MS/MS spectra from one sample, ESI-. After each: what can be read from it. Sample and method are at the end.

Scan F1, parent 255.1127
[175.0229,211] | [197.0828,96] "C13H11NO-•" | [211.0597,32] | [212.1070,472] "C14H14NO- (loss of HNCO)" | [225.0657,91] "C13H9N2O2- (loss of C2H6)" | [226.0730,177] "C13H10N2O2-•" |
[239.0818,25] | [240.0893,579] | [240.1200,29] | [255.1129,999] "precursor"
-> C15H15N2O2-; most likely C15H16N2O2 as [M-H]-. No structure assigned. A better scan would help confirm this. Eluted at 93 s. CE 30.

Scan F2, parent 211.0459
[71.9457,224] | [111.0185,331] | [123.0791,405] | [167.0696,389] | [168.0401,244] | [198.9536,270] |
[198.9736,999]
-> Mass differences fit HNCO to 168.0401. Fragments with one fitting formula: 111.0185 C4H3N2O2-. Eluted at 93 s. CE 30.

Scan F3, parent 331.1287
[85.8844,55] | [105.9793,52] | [203.0825,58] | [212.1064,313] "C14H14NO- (loss of C3H5NO4)" | [240.0889,286] "C14H12N2O2-•" | [255.1123,999] "C15H15N2O2- (loss of C2H4O3)" |
[269.1291,53]
-> Tentative composition C17H19N2O5-. Eluted at 93 s. CE 30.

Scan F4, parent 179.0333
[135.0434,999] "C8H7O2- (loss of CO2)" | [164.0323,116] | [179.0336,343] "precursor"
-> C9H7O4-; most likely C9H8O4 as [M-H]-. No structure assigned. The spectrum may be mixed. Eluted at 98 s. CE 30.

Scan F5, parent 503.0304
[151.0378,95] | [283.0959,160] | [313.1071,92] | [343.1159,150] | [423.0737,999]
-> C19H19O12S2-; most likely C19H20O12S2 as [M-H]-. No structure assigned. Eluted at 102 s. CE 30.

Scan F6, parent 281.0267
[85.0278,417] "C4H5O2- (loss of C6H5NaO6)" | [129.0175,999] "C5H5O4- (loss of C5H5NaO4)"
-> Tentative composition C10H10NaO8-. This ion alone may not settle the call. Eluted at 105 s. CE 30.

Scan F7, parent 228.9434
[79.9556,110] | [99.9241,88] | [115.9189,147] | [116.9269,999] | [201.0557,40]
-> Likely inorganic or metal-containing ion. Eluted at 107 s. CE 30.

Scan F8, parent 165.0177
[121.0278,999] "C7H5O2- (loss of CO2)" | [165.0177,111] "precursor"
-> C8H5O4-; most likely C8H6O4 as [M-H]-. No structure assigned. A better scan would help confirm this. Eluted at 111 s. CE 30.
Candidates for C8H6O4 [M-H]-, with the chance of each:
- Piperonylic Acid, O=C(O)c1ccc2c(c1)OCO2 13%
- Terephthalic acid, O=C(O)c1ccc(C(=O)O)cc1 7%
- not listed 80%

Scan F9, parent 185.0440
[69.0331,76] "C4H5O- (loss of C4H4O4)" | [97.0642,956] "C6H9O- (loss of C2O4)" | [113.0227,999] "C5H5O3- (loss of C3H4O2)" | [141.0542,73] "C7H9O3- (loss of CO2)" | [185.0441,65] "precursor"
-> C8H9O5-; most likely C8H10O5 as [M-H]-. No structure assigned. Eluted at 117 s. CE 30.
Candidates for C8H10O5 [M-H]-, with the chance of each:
- 3-(2,6-dioxooxan-3-yl)propanoic acid, O=C(O)CCC1CCC(=O)OC1=O 16%
- not listed 84%

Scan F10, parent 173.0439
[67.0172,198] | [71.0124,73] "C3H3O2- (loss of C4H6O3)" | [93.0329,999] "C6H5O- (loss of CH4O4)" | [111.0435,123] "C6H7O2- (loss of CH2O3)" | [173.0437,139] "precursor"
-> [M-H]- of C7H10O5; best candidate, uncertain: shikimic acid, O=C(O)C1=CC(O)C(O)C(O)C1. Eluted at 120 s. CE 30.
Candidates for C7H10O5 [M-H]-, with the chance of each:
- shikimic acid, O=C(O)C1=CC(O)C(O)C(O)C1 54%
- 4,5,6-trihydroxycyclohex-2-ene-1-carboxylic acid, O=C(O)C1C=CC(O)C(O)C1O 8%
- not listed 38%

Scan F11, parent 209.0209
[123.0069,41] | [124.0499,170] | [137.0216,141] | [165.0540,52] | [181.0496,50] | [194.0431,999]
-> Tentative composition C7H10ClO5-. This ion alone may not settle the call. Eluted at 123 s. CE 30.

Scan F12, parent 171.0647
[97.0644,283] "C6H9O- (loss of C2H2O3)" | [109.0640,19] "C7H9O- (loss of CH2O3)" | [122.0560,14] | [123.0436,73] "C7H7O2- (loss of CH4O2)" | [124.1533,18] | [127.0749,18] "C7H11O2- (loss of CO2)" |
[134.8640,87] | [136.8611,80] | [169.0495,28] | [171.0648,999] "precursor"
-> C8H11O4-; most likely C8H12O4 as [M-H]-. No structure assigned. Eluted at 123 s. CE 30.

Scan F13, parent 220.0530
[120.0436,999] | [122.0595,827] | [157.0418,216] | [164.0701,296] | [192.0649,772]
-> Tentative composition C8H11O7-. The selected precursor is its M+1 isotope peak. Eluted at 124 s. CE 30.

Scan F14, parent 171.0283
[65.0380,159] "C5H5- (loss of C2H2O5)" | [83.0486,262] "C5H7O- (loss of C2O4)" | [99.0436,41] "C5H7O2- (loss of C2O3)" | [109.0278,165] "C6H5O2- (loss of CH2O3)" | [127.0384,841] "C6H7O3- (loss of CO2)" | [136.8611,45] |
[153.0176,292] "C7H5O4- (loss of H2O)" | [171.0285,999] "precursor"
-> C7H7O5-; most likely C7H8O5 as [M-H]-. No structure assigned. Eluted at 128 s. CE 30.
Candidates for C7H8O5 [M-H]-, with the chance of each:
- 3,4,5-trihydroxycyclohexa-1,3-diene-1-carboxylic acid, O=C(O)C1=CC(O)=C(O)C(O)C1 7%
- 3,4-dihydroxy-5-oxocyclohex-3-ene-1-carboxylic acid, O=C1CC(C(=O)O)CC(O)=C1O 7%
- 3-dehydroshikimate, O=C(O)C1=CC(=O)C(O)C(O)C1 5%
- not listed 81%

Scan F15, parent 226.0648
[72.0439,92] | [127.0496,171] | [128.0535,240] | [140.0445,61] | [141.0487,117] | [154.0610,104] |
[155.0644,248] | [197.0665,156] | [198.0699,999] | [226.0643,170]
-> Tentative composition C8H9N4O4-. The selected precursor is its M+1 isotope peak. Eluted at 139 s. CE 30.

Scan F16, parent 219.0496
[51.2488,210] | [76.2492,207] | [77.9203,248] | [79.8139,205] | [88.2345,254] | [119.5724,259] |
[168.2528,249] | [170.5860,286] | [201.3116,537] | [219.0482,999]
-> Tentative composition C8H11O7-. A better scan would help confirm this. Some main peaks are unassigned, so the spectrum may be mixed. Eluted at 145 s. CE 30.

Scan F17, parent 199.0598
[59.0123,568] "C2H3O2- (loss of C7H8O3)" | [69.0329,239] "C4H5O- (loss of C5H6O4)" | [85.0281,360] "C4H5O2- (loss of C5H6O3)" | [95.0485,139] "C6H7O- (loss of C3H4O4)" | [111.0072,77] "C5H3O3- (loss of C4H8O2)" | [111.0799,999] "C7H11O- (loss of C2O4)" |
[137.0594,46] "C8H9O2- (loss of CH2O3)" | [155.0698,465] "C8H11O3- (loss of CO2)" | [199.0596,485] "precursor"
-> Tentative composition C9H11O5-. Eluted at 154 s. CE 30.

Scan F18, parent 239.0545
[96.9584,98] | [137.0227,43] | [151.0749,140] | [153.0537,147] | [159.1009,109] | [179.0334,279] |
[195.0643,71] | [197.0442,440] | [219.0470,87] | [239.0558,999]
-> Candidate ion formulas, none certain: C11H11O6-, score 0.82. If C11H11O6-: main product ions: 197.0442 C9H9O5-, 195.0643 C10H11O4-, 179.0334 C9H7O4-, 153.0537 C8H9O3-, 151.0749 C9H11O2-, 137.0227 C7H5O3-. Mass differences fit CO2 to 195.0643, C2H4O2 to 179.0334, C3H2O3 to 153.0537. Eluted at 157 s. CE 30.

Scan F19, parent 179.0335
[135.0435,999] "C8H7O2- (loss of CO2)" | [179.0335,299] "precursor"
-> C9H7O4-; most likely C9H8O4 as [M-H]-. No structure assigned. Eluted at 165 s. CE 30.
Candidates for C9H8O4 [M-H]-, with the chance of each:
- Caffeic acid, O=C(O)C=Cc1ccc(O)c(O)c1 18%
- COC(=O)c1ccc(C(=O)O)cc1 3%
- not listed 79%

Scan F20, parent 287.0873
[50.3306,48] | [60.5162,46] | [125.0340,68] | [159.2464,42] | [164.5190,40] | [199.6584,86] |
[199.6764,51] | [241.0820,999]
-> Tentative composition C11H15N2O7-. Eluted at 170 s. CE 30.

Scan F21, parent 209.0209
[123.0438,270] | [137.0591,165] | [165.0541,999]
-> Tentative composition C7H10ClO5-. This ion alone may not settle the call. Eluted at 173 s. CE 30.

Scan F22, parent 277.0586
[102.0498,262] | [109.0278,999] "C6H5O2- (loss of C4H9ClN2O3)" | [125.0343,306] "C5H5N2O2- (loss of C5H9ClO3)" | [189.0902,448]
-> [M+Cl]- of C10H14N2O5; best candidate, uncertain: Thymidine, Cc1cn(C2CC(O)C(CO)O2)c(=O)[nH]c1=O. Likely class: Pyrimidine nucleosides. This ion alone may not settle the call. Eluted at 174 s. CE 30.

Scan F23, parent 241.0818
[61.9726,217] | [87.0069,236] "C3H3O3- (loss of C7H10N2O2)" | [135.0807,261] "C9H11O- (loss of CH2N2O4)" | [151.0497,298] "C7H7N2O2- (loss of C3H6O3)" | [153.0914,999] "C9H13O2- (loss of CN2O3)" | [155.0328,315] "C7H7O4- (loss of C3H6N2O)" |
[181.0483,273] "C9H9O4- (loss of CH4N2O)" | [184.8812,250] | [197.0811,847] | [223.1262,498]
-> [M-H]- of C10H14N2O5; best candidate, uncertain: Thymidine, Cc1cn(C2CC(O)C(CO)O2)c(=O)[nH]c1=O. Likely class: Pyrimidine nucleosides. A better scan would help confirm this. Eluted at 174 s. CE 30.
Candidates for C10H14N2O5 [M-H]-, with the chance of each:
- Thymidine, Cc1cn(C2CC(O)C(CO)O2)c(=O)[nH]c1=O 52%
- CC=C1C(=O)NC(=O)N1C1CC(O)C(CO)O1 8%
- Cc1cn(C2CC(O)(CO)CO2)c(=O)[nH]c1=O 6%
- Cn1cc(C2CC(O)C(CO)O2)c(O)nc1=O 4%
- Cc1c[nH]c(=O)n(C2CC(O)C(CO)O2)c1=O 4%
- not listed 26%

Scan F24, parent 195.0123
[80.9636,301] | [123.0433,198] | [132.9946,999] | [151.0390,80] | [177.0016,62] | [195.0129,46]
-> Candidate ion formulas, none certain: C9H7O3S-, score 0.61. Top candidate: [M-H]- of C9H8O3S. If C9H7O3S-: assigned ions: 151.0390 C8H7O3-, 123.0433 C7H7O2-, 80.9636 HO3S-. Eluted at 175 s. CE 30.

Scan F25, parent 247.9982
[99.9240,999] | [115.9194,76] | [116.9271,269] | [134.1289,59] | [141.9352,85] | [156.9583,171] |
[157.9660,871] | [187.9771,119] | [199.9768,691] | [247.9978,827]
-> Likely inorganic or metal-containing ion. Eluted at 176 s. CE 30.

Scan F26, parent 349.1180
[100.0024,375] "C3H2NO3-" | [119.0486,999] "C8H7O- (piece *C=Cc1ccc(O)cc1)" | [142.0648,274] "C10H8N-" | [145.0278,758] "C9H5O2- (piece *C(=O)C=Cc1ccc(O)cc1)" | [157.0756,293] "C10H9N2- (loss of C10H8O4)" | [159.0912,117] "C10H11N2- (loss of C10H6O4)" |
[186.0545,328] "C11H8NO2- (piece *C(Cc1c[nH]c2ccccc12)C(=O)O)" | [229.0605,802] "C12H9N2O3- (piece *C(=O)NC(Cc1c[nH]c2ccccc12)C(=O)O)" | [269.0657,129] "C15H11NO4-•" | [305.1285,156]
-> [M-H]- of C20H18N2O4, probably O=C(C=Cc1ccc(O)cc1)NC(Cc1c[nH]c2ccccc12)C(=O)O. Likely class: Carboxylic acids and derivatives. Eluted at 179 s. CE 30.
Candidates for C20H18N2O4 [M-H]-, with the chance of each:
- O=C(C=Cc1ccc(O)cc1)NC(Cc1c[nH]c2ccccc12)C(=O)O 75%
- not listed 25%

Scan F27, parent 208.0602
[79.0173,287] "C5H3O- (loss of C5H7NO3)" | [84.0438,154] "C4H6NO- (loss of C6H4O3)" | [164.0690,22] "C9H10NO2- (loss of CO2)" | [201.1433,21] | [208.0601,999] "precursor"
-> Tentative composition C10H10NO4-. Eluted at 179 s. CE 30.
Candidates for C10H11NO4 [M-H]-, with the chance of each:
- CN1CC23C=CC(O2)C(C(=O)O)C3C1=O 12%
- 1-(furan-2-ylmethyl)-5-oxopyrrolidine-2-carboxylic acid, O=C(O)C1CCC(=O)N1Cc1ccco1 8%
- not listed 80%

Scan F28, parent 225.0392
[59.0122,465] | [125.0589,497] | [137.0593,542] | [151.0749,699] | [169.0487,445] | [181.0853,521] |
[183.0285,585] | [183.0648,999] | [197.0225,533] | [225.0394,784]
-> Tentative composition C10H9O6-. The spectrum may be mixed. Eluted at 179 s. CE 30.

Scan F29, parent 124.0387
[61.1502,29] | [96.0436,39] "C5H6NO- (loss of CO)" | [109.0154,230] "C5H3NO2-•" | [118.2985,25] | [124.0386,999] "precursor"
-> C6H6NO2-; most likely C6H7NO2 as [M-H]-. No structure assigned. Eluted at 179 s. CE 30.

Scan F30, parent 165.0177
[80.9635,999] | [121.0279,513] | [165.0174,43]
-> C8H5O4-; most likely C8H6O4 as [M-H]-. No structure assigned. Some main peaks are unassigned, so the spectrum may be mixed. The spectrum may be mixed. Eluted at 180 s. CE 30.

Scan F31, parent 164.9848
[80.9635,999] "HO3S- (loss of C4H4O2)" | [121.0279,464] | [164.9848,421] "precursor"
-> C4H5O5S-; most likely C4H6O5S as [M-H]-. No structure assigned. A better scan would help confirm this. The spectrum may be mixed. Eluted at 180 s. CE 30.
Candidates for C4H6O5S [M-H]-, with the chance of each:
- 5-oxooxolane-3-sulfonic acid, O=C1CC(S(=O)(=O)O)CO1 16%
- 5-oxooxolane-2-sulfonic acid, O=C1CCC(S(=O)(=O)O)O1 8%
- 2-oxooxolane-3-sulfonic acid, O=C1OCCC1S(=O)(=O)O 4%
- not listed 72%

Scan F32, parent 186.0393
[124.0387,999] "C6H6NO2- (loss of CH2O3)"
-> Tentative composition C7H8NO5-. A better scan would help confirm this. Eluted at 181 s. CE 30.

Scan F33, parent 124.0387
[96.0438,67] "C5H6NO- (loss of CO)" | [109.0153,291] "C5H3NO2-•" | [124.0387,999] "precursor"
-> C6H6NO2-; most likely C6H7NO2 as [M-H]-. No structure assigned. Eluted at 183 s. CE 30.

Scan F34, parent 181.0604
[59.0122,109] | [66.0333,471] "C4H4N- (loss of C4H5NO3)" | [71.0120,69] | [88.0386,999] "C3H6NO2- (loss of C5H3NO)" | [114.0180,808] "C4H4NO3- (loss of C4H5N)" | [137.0704,951] "C7H9N2O- (loss of CO2)" |
[181.0595,415] "precursor"
-> Tentative composition C8H9N2O3-. This ion alone may not settle the call. Eluted at 187 s. CE 30.

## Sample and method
Organism: Homo sapiens
Acquired on: Thermo Q Exactive Plus Orbitrap
Time: time point 15
Method: HILIC, negative mode
Material: jejunum lumen supernatant
Run details: factor: Time point 15
Dataset: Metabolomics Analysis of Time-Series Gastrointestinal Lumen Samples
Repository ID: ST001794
